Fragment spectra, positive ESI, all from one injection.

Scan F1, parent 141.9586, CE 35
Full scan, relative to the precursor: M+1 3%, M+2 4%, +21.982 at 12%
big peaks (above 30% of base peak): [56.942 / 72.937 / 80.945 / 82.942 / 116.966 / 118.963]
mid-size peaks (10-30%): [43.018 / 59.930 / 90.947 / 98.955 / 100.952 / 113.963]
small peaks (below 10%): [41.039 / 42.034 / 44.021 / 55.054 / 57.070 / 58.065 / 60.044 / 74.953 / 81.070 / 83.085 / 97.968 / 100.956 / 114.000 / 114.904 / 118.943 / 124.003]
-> Reads as inorganic or metal-containing ion. RT 176 s.

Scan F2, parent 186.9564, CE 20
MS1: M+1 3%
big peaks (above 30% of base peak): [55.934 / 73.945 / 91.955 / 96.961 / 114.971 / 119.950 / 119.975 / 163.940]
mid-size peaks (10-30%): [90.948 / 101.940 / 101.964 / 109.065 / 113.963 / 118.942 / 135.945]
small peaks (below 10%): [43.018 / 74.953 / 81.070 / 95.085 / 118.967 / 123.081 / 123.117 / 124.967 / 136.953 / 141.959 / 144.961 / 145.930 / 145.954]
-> Reads as inorganic or metal-containing ion. RT 176 s.

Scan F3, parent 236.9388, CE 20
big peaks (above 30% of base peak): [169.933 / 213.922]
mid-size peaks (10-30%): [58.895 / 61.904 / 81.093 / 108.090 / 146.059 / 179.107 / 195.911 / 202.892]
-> Reads as inorganic or metal-containing ion. RT 180 s.

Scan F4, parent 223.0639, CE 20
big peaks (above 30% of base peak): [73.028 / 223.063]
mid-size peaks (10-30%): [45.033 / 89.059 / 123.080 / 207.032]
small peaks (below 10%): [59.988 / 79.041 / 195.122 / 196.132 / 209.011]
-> Reads as metal adduct ion. A better scan would help confirm this. RT 184 s.

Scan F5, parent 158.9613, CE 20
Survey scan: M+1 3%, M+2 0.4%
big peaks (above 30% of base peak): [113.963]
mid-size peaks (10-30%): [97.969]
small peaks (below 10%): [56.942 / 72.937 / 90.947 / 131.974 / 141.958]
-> Reads as inorganic or metal-containing ion. RT 185 s.

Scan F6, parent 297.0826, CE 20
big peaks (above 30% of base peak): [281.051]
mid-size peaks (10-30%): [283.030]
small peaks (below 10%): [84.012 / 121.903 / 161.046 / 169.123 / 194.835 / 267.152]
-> Reads as siloxane background ion. A better scan would help confirm this. RT 186 s.

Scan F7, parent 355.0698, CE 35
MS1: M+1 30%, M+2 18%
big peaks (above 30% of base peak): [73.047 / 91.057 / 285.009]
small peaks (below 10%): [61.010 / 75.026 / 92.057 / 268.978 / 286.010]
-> Reads as siloxane background ion. RT 187 s.

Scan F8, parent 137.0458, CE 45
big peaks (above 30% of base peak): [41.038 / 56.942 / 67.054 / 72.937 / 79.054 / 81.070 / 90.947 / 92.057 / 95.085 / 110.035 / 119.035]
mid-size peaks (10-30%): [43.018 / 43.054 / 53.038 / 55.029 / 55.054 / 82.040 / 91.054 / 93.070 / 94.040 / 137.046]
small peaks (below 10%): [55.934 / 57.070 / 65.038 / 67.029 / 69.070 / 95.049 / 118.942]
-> Composition C5H5N4O+; not identified further. Much of the strong signal is not assigned to this ion. The spectrum may be mixed. RT 187 s.

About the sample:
Organism or sample type: Homo sapiens
Instrument: Thermo Orbitrap Fusion Lumos Tribrid
This injection: method: reversed-phase positive mode; material: CAR-T cells; treatment: rapamycin (mTOR inhibitor); health: leukemia, short-term responder to CD19 CAR T therapy; outcome: Short term responders
Project: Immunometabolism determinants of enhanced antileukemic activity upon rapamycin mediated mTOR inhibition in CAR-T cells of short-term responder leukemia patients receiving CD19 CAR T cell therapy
